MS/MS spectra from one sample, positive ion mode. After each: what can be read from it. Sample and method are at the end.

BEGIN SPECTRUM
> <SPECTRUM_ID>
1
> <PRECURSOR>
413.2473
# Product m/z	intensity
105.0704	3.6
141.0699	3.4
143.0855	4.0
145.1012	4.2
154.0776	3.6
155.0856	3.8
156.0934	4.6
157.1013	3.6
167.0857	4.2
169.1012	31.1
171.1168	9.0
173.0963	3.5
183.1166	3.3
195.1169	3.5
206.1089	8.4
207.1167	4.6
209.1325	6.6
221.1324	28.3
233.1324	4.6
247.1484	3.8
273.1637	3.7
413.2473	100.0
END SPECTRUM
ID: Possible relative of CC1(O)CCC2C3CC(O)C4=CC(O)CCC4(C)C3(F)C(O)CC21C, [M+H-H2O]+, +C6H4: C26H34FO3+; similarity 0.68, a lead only. Candidate ion formulas, none certain: C29H33O2+ (score 0.55, explains 100%); C21H37N2O4S+ (score 0.45, explains 100%). If C29H33O2+: assigned ions: 273.1637 C21H21+, 247.1484 C19H19+, 233.1324 C18H17+, 221.1324 C17H17+, 209.1325 C16H17+, 207.1167 C16H15+, 195.1169 C15H15+, 183.1166 C14H15+, 173.0963 C12H13O+, 171.1168 C13H15+, 169.1012 C13H13+, 167.0857 C13H11+, 157.1013 C12H13+, 155.0856 C12H11+, 145.1012 C11H13+, 143.0855 C11H11+, 141.0699 C11H9+, 105.0704 C8H9+. Collision energy 27.5.

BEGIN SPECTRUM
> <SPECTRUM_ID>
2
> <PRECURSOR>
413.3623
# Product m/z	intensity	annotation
55.0551	63.0	C4H7+
57.0344	22.0	C3H5O+
57.0708	63.9	C4H9+
67.0551	30.2	C5H7+
69.0707	92.5	C5H9+
71.0863	41.5	C5H11+
79.0549	13.3	C6H7+
81.0705	43.8	C6H9+
83.0862	56.3	C6H11+
85.1018	21.7	C6H13+
93.0705	17.5	C7H9+
95.0860	39.8	C7H11+
97.0654	13.4	C6H9O+
97.1017	37.0	C7H13+
107.0860	22.9	C8H11+
109.1015	24.1	C8H13+
121.1015	19.1	C9H13+
135.1170	17.9	C10H15+
149.1330	12.0	C11H17+
321.3154	13.5	C22H41O+ loss of C3H8O3
395.3515	15.0	C25H47O3+ loss of H2O
413.3631	100.0	precursor
END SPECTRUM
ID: Ion formula C25H49O4+; adduct and structure open. Confidence 1.00. Collision energy 27.5.

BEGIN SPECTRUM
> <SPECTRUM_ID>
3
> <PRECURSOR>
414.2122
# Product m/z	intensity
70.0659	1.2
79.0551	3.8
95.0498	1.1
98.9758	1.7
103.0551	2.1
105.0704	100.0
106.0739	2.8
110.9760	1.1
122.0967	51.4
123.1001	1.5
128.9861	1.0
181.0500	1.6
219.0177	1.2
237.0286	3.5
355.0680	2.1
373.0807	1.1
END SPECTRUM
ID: By mass alone: 122.0967 C8H12N+, 105.0704 C8H9+. Collision energy 27.5.

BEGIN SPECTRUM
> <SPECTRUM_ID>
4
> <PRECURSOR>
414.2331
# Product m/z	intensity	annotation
55.0187	7.4	C3H3O+
57.0344	16.0	C3H5O+
61.0293	10.5	C2H5O2+
69.0343	23.4	C4H5O+
71.0499	2.7
73.0291	17.6	C3H5O2+
81.0343	4.2	C5H5O+
85.0290	100.0	C4H5O2+
87.0448	5.6	C4H7O2+
91.0394	5.4	C3H7O3+
97.0289	31.2	C5H5O2+
99.0446	5.3	C5H7O2+
103.0394	2.4
107.0495	8.7	C7H7O+
109.0289	5.5	C6H5O2+
115.0392	12.6	C5H7O3+
127.0391	26.5	C6H7O3+
133.0495	17.9	C5H9O4+
145.0496	53.6	C6H9O4+
150.0764	2.9
163.0601	25.0	C6H11O5+
241.0693	2.7
END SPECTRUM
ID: Tentatively hexyl 6-O-pentopyranosylhexopyranoside, CCCCCCOC1OC(COC2OCC(O)C(O)C2O)C(O)C(O)C1O or a related isomer (C17H32O10, [M+NH4]+). Class: Fatty Acyls. Confidence 0.53. Collision energy 27.5.
Possible structures for C17H32O10 [M+NH4]+ (probability): hexyl 6-O-pentopyranosylhexopyranoside, CCCCCCOC1OC(COC2OCC(O)C(O)C2O)C(O)C(O)C1O, p=42% | 1-Hexanol arabinosylglucoside, CCCCCCOC1OC(COC2OC(CO)C(O)C2O)C(O)C(O)C1O, p=9% | other, p=49%

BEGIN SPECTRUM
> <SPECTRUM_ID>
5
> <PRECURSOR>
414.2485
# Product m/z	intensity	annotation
81.0703	7.6	C6H9+
85.0291	25.8	C4H5O2+
91.0549	10.1	C7H7+
93.0706	7.4	C7H9+
95.0861	12.1	C7H11+
105.0702	29.1	C8H9+
107.0859	9.0	C8H11+
119.0858	26.7	C9H11+
121.1013	11.4	C9H13+
131.0856	9.5	C10H11+
133.1016	13.8	C10H13+
145.1015	14.6	C11H13+
147.0803	13.0	C10H11O+
157.1017	8.4	C12H13+
159.1167	23.8	C12H15+
161.0962	10.1	C11H13O+
161.1327	8.9	C12H17+
189.1639	11.3	C14H21+
217.1586	33.1	C15H21O+
235.1694	100.0	C15H23O2+
236.1723	7.6
343.1186	10.4
END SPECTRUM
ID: C21H36NO7+; most likely C21H32O7 as [M+NH4]+. No structure assigned. Confidence 0.75. Collision energy 27.5.

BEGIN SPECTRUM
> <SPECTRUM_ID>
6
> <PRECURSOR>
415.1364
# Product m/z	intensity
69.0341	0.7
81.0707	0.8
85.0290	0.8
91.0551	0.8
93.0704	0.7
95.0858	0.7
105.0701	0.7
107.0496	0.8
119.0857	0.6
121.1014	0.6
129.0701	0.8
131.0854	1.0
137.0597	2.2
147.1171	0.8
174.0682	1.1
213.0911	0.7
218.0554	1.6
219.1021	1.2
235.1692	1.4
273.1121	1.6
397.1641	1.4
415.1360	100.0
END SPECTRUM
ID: By mass alone: 147.1171 C11H15+, 131.0854 C10H11+, 129.0701 C10H9+, 121.1014 C9H13+, 119.0857 C9H11+, 107.0496 C7H7O+, 105.0701 C8H9+, 95.0858 C7H11+, 93.0704 C7H9+, 85.0290 C4H5O2+, 69.0341 C4H5O+. Collision energy 27.5.

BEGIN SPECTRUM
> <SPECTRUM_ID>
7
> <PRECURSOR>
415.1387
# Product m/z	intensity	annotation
119.0858	26.0	C9H11+
211.0758	14.4	C14H11O2+
239.0709	19.1	C15H11O3+
254.0574	12.1	C15H10O4+•
265.0870	9.5	C17H13O3+
267.0650	23.1	C16H11O4+
286.0840	12.4	C16H14O5+•
287.0905	16.9
293.0805	11.8	C18H13O4+
297.0755	24.8	C17H13O5+
299.0894	13.4
309.0756	21.3	C18H13O5+
314.0785	11.3	C17H14O6+•
315.0869	24.6	C17H15O6+
317.1018	11.9	C17H17O6+ loss of C5H6O2
323.0928	12.1	C19H15O5+ loss of C3H8O3
329.1017	26.7	C18H17O6+ loss of C4H6O2
341.1027	10.6	C19H17O6+ loss of C3H6O2
343.0817	9.3	C18H15O7+ loss of C4H8O
355.1175	100.0	C20H19O6+ loss of C2H4O2
356.1206	9.3
373.1277	53.7	C20H21O7+ loss of C2H2O
END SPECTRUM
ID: [M+H]+ of C22H22O8; best candidate, uncertain: COc1c2c(cc(CC(C)=O)c1-c1c(CC(C)=O)cc3c(c1OC)OCO3)OCO2. Confidence 0.51. Collision energy 27.5.
Possible structures for C22H22O8 [M+H]+ (probability): COc1c2c(cc(CC(C)=O)c1-c1c(CC(C)=O)cc3c(c1OC)OCO3)OCO2, p=51% | COc1cc(C=O)c(-c2cc3c(cc2CC2COC(=O)C2)OCO3)c(OC)c1OC, p=6% | COc1cc(CC(C)=O)c(-c2c(CC(C)=O)cc(OC)c3c2OCO3)c2c1OCO2 (in silico), p=4% | other, p=39%

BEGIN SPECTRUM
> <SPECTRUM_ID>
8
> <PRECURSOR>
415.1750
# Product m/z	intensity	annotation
99.0809	12.0	C6H11O+
239.0705	8.4	C15H11O3+
255.0650	15.6	C15H11O4+
267.0653	8.5	C16H11O4+
269.0805	15.2	C16H13O4+
270.0883	8.8
282.0888	7.5
283.0605	10.2	C16H11O5+
285.0762	12.8	C16H13O5+
297.0758	37.3	C17H13O5+
298.0827	14.5
299.0908	9.3
311.0916	8.3	C18H15O5+
312.0990	58.9	C18H16O5+•
313.0704	18.6	C17H13O6+
313.1064	27.0
315.0860	7.7	C17H15O6+
328.0940	45.4	C18H16O6+•
329.1013	11.2
343.1176	100.0	C19H19O6+ loss of C4H8O
344.1211	7.4
415.1756	11.3	precursor
END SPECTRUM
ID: Best ion formula, uncertain: C23H27O7+. Confidence 0.81. Collision energy 27.5.

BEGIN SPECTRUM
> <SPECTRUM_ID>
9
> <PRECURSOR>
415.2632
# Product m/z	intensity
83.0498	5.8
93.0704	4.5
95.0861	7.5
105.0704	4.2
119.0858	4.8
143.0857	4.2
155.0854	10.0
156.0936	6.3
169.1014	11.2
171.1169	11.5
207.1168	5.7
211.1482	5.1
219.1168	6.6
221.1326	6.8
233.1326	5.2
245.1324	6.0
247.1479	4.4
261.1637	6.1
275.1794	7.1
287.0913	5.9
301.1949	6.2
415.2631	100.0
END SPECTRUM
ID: Candidate ion formulas, none certain: C29H35O2+ (score 0.86, explains 90%). If C29H35O2+: fragments: 301.1949 C23H25+, 275.1794 C21H23+, 261.1637 C20H21+, 247.1479 C19H19+, 245.1324 C19H17+, 233.1326 C18H17+, 221.1326 C17H17+, 219.1168 C17H15+, 211.1482 C16H19+, 207.1168 C16H15+, 171.1169 C13H15+, 169.1014 C13H13+, 155.0854 C12H11+, 143.0857 C11H11+, 119.0858 C9H11+, 105.0704 C8H9+, 95.0861 C7H11+, 93.0704 C7H9+, 83.0498 C5H7O+. Collision energy 27.5.

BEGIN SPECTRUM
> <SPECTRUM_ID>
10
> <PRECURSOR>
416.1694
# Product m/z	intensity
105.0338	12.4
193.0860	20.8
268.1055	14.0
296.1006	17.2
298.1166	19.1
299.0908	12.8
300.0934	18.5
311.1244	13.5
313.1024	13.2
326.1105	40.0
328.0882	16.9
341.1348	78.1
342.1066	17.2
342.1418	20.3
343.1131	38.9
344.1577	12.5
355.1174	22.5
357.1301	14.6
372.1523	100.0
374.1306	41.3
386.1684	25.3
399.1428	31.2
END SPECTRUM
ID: Mass differences fit NH3 to 399.1428. Collision energy 27.5.

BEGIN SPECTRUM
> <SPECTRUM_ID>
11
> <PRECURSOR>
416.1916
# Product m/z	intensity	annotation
85.0291	1.9
91.0548	2.6
105.0704	2.0
107.0491	1.7
115.0550	1.5
117.0704	1.9
137.0236	2.0
145.0643	1.7
147.0808	2.7
160.0525	1.7
174.0673	3.1
175.0759	9.7	C11H11O2+
219.1017	100.0	C13H15O3+
220.1051	7.1
235.0729	1.6
315.0495	4.1
326.1078	1.8
338.1092	3.1
343.1133	1.7
357.1287	3.1
369.0605	2.8
399.0730	2.1
END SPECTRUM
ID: C19H30NO9+; most likely C19H26O9 as [M+NH4]+. No structure assigned. Confidence 0.79. Collision energy 27.5.

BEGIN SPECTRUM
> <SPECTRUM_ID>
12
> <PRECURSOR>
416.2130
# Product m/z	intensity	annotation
55.0185	2.2
57.0343	6.0	C3H5O+
61.0293	6.7	C2H5O2+
69.0343	18.3	C4H5O+
70.0657	2.0
73.0292	4.0	C3H5O2+
81.0342	6.1	C5H5O+
84.0814	16.6
85.0291	100.0	C4H5O2+
86.0324	2.5
91.0396	6.5	C3H7O3+
97.0289	20.9	C5H5O2+
99.0445	4.5	C5H7O2+
105.0704	22.6	C8H9+
109.0288	9.8	C6H5O2+
122.0970	10.1
127.0392	28.1	C6H7O3+
127.1230	5.6
145.0496	53.3	C6H9O4+
163.0602	24.0	C6H11O5+
237.1331	2.2
255.0839	6.3
END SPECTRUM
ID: Tentatively CCCCOC1OC(CO)C(OC2OC(CO)C(O)C(O)C2O)C(O)C1O or a related isomer (C16H30O11, [M+NH4]+). Confidence 0.52. Collision energy 27.5.
Possible structures for C16H30O11 [M+NH4]+ (probability): CCCCOC1OC(CO)C(OC2OC(CO)C(O)C(O)C2O)C(O)C1O, p=34% | other, p=66%

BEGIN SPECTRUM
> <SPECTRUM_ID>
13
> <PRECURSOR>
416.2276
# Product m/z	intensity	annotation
71.0498	23.3	C4H7O+
77.9183	16.5
81.0707	27.8	C6H9+
91.0544	24.2	C7H7+
93.0705	18.5	C7H9+
105.0704	34.4	C8H9+
111.0443	22.1	C6H7O2+
155.0058	16.0
159.1165	19.1	C12H15+
167.0707	33.2	C9H11O3+
173.1333	24.5	C13H17+
175.0766	15.7	C11H11O2+
181.0495	42.7	C9H9O4+
191.1436	20.6	C13H19O+
193.1225	18.2	C12H17O2+
219.1382	100.0	C14H19O2+
237.1486	51.4	C14H21O3+
251.1071	20.4
289.1238	16.8
END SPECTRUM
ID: Best ion formula, uncertain: C20H34NO8+. Confidence 0.64. Collision energy 27.5.
Possible structures for C20H30O8 [M+NH4]+ (probability): CC12CCC(OC3OC(CO)C(O)C(O)C3O)CC1CCC2C1=CC(=O)OC1, p=17% | other, p=83%

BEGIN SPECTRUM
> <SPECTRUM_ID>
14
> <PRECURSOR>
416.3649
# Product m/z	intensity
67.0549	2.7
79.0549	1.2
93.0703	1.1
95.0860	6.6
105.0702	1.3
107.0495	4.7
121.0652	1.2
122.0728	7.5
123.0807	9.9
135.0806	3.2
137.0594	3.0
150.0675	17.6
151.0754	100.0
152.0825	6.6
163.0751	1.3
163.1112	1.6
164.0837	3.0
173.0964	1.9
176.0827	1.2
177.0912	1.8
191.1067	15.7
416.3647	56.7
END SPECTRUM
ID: By mass alone: 152.0825 C7H10N3O+, 123.0807 C8H11O+, 95.0860 C7H11+. Collision energy 27.5.

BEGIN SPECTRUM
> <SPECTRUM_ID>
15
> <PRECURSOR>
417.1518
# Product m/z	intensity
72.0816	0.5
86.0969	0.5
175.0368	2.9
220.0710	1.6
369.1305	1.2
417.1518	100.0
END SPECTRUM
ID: By mass alone: 86.0969 C5H12N+. Commonly read as 86.0969 (leucine or isoleucine immonium), though other structures fit. Collision energy 27.5.

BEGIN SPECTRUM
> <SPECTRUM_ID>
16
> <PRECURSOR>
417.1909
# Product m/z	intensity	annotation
67.0551	11.6	C5H7+
81.0706	12.3	C6H9+
83.0499	21.0	C5H7O+
139.0756	19.2	C8H11O2+
155.0856	39.6	C12H11+
161.0964	15.2	C11H13O+
165.0548	15.6	C9H9O3+
167.0707	24.2	C9H11O3+
181.0495	100.0	C9H9O4+
189.0908	17.1	C12H13O2+
193.1013	14.2	C15H13+
195.0650	31.2	C10H11O4+
207.1175	15.8	C16H15+
221.1168	18.9	C13H17O3+
245.1327	18.5
249.1120	20.2	C14H17O4+
259.1483	15.2	C20H19+
260.1558	12.7	C20H20+•
300.1869	12.4
317.1378	14.8
399.2316	58.8
417.1922	18.4	precursor
END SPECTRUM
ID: Best ion formula, uncertain: C23H29O7+. Confidence 0.89. Collision energy 27.5.

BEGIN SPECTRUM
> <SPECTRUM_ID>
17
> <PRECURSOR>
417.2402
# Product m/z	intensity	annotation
55.0551	14.3	C4H7+
67.0551	51.8	C5H7+
69.0707	12.9	C5H9+
79.0549	19.8	C6H7+
81.0706	68.1	C6H9+
83.0862	10.3	C6H11+
91.0548	16.3	C7H7+
93.0704	19.9	C7H9+
95.0861	59.2	C7H11+
98.9846	98.1	H4O4P+
105.0703	10.5	C8H9+
107.0860	12.4	C8H11+
109.1015	30.7	C8H13+
119.0857	9.4	C9H11+
121.1014	14.5	C9H13+
123.1169	12.7	C9H15+
133.1011	10.4	C10H13+
149.1326	8.6	C11H17+
151.1479	8.5	C11H19+
155.0103	100.0	C3H8O5P+
245.2264	22.9	C18H29+
263.2370	47.6	C18H31O+
END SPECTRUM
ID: Best ion formula, uncertain: C21H38O6P+. Confidence 0.64. Collision energy 27.5.
Possible structures for C21H37O6P [M+H]+ (probability): CPA(18:2(9Z,12Z)/0:0), CCCCCC=CCC=CCCCCCCCC(=O)OCC1COP(=O)(O)O1, p=43% | other, p=57%

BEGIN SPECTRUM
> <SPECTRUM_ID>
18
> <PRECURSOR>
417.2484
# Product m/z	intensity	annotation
67.0549	24.3	C5H7+
69.0342	30.7	C4H5O+
69.0706	55.9	C5H9+
79.0548	39.1	C6H7+
81.0706	94.1	C6H9+
85.0288	29.6	C4H5O2+
91.0548	24.2	C7H7+
93.0705	61.8	C7H9+
95.0862	56.6	C7H11+
105.0702	48.1	C8H9+
107.0860	45.0	C8H11+
109.1016	31.8	C8H13+
111.1174	28.4	C8H15+
119.0856	34.7	C9H11+
121.1018	35.7	C9H13+
123.0440	24.5	C7H7O2+
133.1014	41.4	C10H13+
167.0707	100.0	C9H11O3+
181.0495	37.1	C9H9O4+
201.1637	42.0	C15H21+
219.1739	33.8	C15H23O+
237.1854	25.4	C15H25O2+
END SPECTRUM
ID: C21H37O8+; most likely C21H36O8 as [M+H]+. No structure assigned. Confidence 0.83. Collision energy 27.5.

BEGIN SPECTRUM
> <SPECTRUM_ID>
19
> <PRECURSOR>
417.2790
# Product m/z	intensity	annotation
67.0551	3.8	C5H7+
83.0498	5.0	C5H7O+
93.0704	4.7	C7H9+
95.0861	6.3	C7H11+
105.0703	4.8	C8H9+
107.0859	3.8	C8H11+
119.0857	4.4	C9H11+
143.0858	5.2	C11H11+
155.0856	20.9	C12H11+
169.1014	4.5	C13H13+
171.1171	4.8	C13H15+
193.1012	6.0	C15H13+
207.1170	8.7	C16H15+
208.1248	4.5	C16H16+•
209.1324	4.0	C16H17+
211.1483	10.2	C16H19+
221.1326	8.7	C17H17+
223.1481	11.5	C17H19+
235.1483	4.7	C18H19+
263.1794	5.5	C20H23+
277.1956	6.4	C21H25+
417.2791	100.0	precursor
END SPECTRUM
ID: Best ion formula, uncertain: C29H37O2+. Confidence 0.56. Collision energy 27.5.

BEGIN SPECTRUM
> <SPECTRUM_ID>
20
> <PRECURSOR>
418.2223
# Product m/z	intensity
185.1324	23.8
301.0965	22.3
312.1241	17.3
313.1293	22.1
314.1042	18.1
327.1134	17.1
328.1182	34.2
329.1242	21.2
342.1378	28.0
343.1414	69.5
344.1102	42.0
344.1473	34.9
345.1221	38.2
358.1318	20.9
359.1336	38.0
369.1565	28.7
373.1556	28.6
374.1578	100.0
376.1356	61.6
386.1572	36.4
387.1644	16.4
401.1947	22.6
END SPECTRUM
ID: No annotation. Collision energy 27.5.

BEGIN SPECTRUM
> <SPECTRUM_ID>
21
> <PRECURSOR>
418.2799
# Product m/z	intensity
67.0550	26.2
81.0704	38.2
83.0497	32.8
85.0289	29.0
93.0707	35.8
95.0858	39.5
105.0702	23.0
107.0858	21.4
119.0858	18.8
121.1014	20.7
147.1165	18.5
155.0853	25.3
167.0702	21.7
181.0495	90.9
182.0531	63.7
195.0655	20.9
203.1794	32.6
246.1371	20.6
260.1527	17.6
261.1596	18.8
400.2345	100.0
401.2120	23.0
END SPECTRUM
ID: By mass alone: 155.0853 C12H11+, 121.1014 C9H13+, 119.0858 C9H11+, 107.0858 C8H11+, 105.0702 C8H9+, 95.0858 C7H11+, 85.0289 C4H5O2+, 83.0497 C5H7O+, 81.0704 C6H9+. Collision energy 27.5.

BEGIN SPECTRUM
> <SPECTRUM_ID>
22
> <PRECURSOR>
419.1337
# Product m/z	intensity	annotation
85.0290	1.6
107.0495	100.0	C7H7O+
108.0528	2.7
139.0390	2.7
149.0598	1.9
163.0390	3.0
181.0495	6.1	C9H9O4+
193.0496	5.3	C10H9O4+
205.0494	2.4
207.0652	3.4
229.0497	1.7
235.0600	9.4	C12H11O5+
247.0601	4.1	C13H11O5+
259.0601	3.6
275.0916	1.7
277.0705	1.9
287.0912	6.1	C16H15O5+
299.0912	2.6
341.1018	11.4	C19H17O6+ loss of C2H6O3
353.1017	8.9	C20H17O6+ loss of CH6O3
365.1017	5.0	C21H17O6+ loss of 3 H2O
383.1119	2.1
END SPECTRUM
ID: Likely Nothofagin, O=C(CCc1ccc(O)cc1)c1c(O)cc(O)c(C2OC(CO)C(O)C(O)C2O)c1O or a close isomer (C21H24O10, [M+H-H2O]+). Confidence 0.80. Collision energy 27.5.
Possible structures for C21H24O10 [M+H-H2O]+ (probability): Nothofagin, O=C(CCc1ccc(O)cc1)c1c(O)cc(O)c(C2OC(CO)C(O)C(O)C2O)c1O, p=35% | Phloridzin, O=C(CCc1ccc(O)cc1)c1c(O)cc(O)cc1OC1OC(CO)C(O)C(O)C1O, p=4% | other, p=61%

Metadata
Source given for the study: Schisandra chinensis
MS platform: Q Exactive
Data set: Reference metabolome of Schisandra chinensis, several tissues, redundant spectra removed
